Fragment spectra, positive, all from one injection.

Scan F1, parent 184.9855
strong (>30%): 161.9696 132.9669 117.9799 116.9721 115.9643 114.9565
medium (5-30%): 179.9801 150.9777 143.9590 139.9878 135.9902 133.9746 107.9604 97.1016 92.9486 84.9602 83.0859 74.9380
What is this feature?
Reads as inorganic or metal-containing ion. RT 1319 s.

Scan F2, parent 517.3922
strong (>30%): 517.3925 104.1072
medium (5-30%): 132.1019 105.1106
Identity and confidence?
Small ions: 132.1019 C6H14NO2+, 104.1072 C5H14NO+. Commonly read as 104.1072 (choline), though other structures fit. Ranked ion formulas (unconfirmed): C31H54N2O2P+ (score 0.29, explains 84%). RT 1319 s.

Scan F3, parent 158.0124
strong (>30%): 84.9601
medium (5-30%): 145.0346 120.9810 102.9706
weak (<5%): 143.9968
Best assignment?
Reads as calcium adduct ion (CaC4H8NO3+). RT 1321 s.

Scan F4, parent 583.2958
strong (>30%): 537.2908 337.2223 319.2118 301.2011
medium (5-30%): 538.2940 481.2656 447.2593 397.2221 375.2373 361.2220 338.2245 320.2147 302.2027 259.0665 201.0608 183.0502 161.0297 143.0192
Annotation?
Losses from the precursor: CH2O2 to 537.2908. Ranked ion formulas (unconfirmed): C26H47O14+ (score 0.90, explains 89%). Top candidate: [M+H]+ of C26H46O14. Assuming C26H47O14+: assigned ions: 537.2908 C25H45O12+, 481.2656 C22H41O11+, 447.2593 C22H39O9+, 375.2373 C19H35O7+, 361.2220 C18H33O7+, 337.2223 C16H33O7+, 319.2118 C16H31O6+, 301.2011 C16H29O5+, 259.0665 C7H15O10+, 201.0608 C5H13O8+, 183.0502 C5H11O7+, 143.0192 C2H7O7+. RT 1319 s.

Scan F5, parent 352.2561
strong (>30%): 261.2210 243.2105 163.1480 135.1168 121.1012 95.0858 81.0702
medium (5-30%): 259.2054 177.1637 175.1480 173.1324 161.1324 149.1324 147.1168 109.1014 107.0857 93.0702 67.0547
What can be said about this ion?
Tentatively the lipid MG 18:4 (C21H34O4, [M+H]+). The selected precursor is its M+1 isotope peak. RT 1318 s.

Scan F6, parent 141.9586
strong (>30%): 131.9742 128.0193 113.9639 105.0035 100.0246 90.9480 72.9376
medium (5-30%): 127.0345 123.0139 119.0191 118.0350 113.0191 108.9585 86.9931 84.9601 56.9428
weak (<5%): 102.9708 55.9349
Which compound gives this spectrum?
Reads as iron adduct ion (FeC3H4NO2+). RT 1318 s.

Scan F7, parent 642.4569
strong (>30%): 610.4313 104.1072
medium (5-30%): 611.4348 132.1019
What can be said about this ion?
Losses from the precursor: CH4O to 610.4313. Ranked ion formulas (unconfirmed): C35H64NO9+ (score 0.65, explains 73%). Assuming C35H64NO9+: peaks explained: 610.4313 C34H60NO8+, 132.1019 C6H14NO2+, 104.1072 C5H14NO+. RT 1319 s.

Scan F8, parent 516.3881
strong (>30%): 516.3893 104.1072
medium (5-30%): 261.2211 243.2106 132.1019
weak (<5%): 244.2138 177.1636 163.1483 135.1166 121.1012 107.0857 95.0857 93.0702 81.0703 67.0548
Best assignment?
Small ions: 163.1483 C12H19+, 135.1166 C10H15+, 132.1019 C6H14NO2+, 121.1012 C9H13+, 104.1072 C5H14NO+, 95.0857 C7H11+, 81.0703 C6H9+. Commonly read as 104.1072 (choline), though other structures fit. Ranked ion formulas (unconfirmed): C28H54NO7+ (score 0.26, explains 93%). RT 1318 s.

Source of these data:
Source: Pavona decussata
MS platform: ThermoTM Q-ExactiveTM mass spectrometer
Preparation in this study: Coral metabolite extracts analysed by UPLC coupled to quadrupole-Orbitrap mass spectrometry (Q Exactive).
Study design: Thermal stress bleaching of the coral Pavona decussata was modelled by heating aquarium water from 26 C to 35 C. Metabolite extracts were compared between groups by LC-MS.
Material: coral
Title: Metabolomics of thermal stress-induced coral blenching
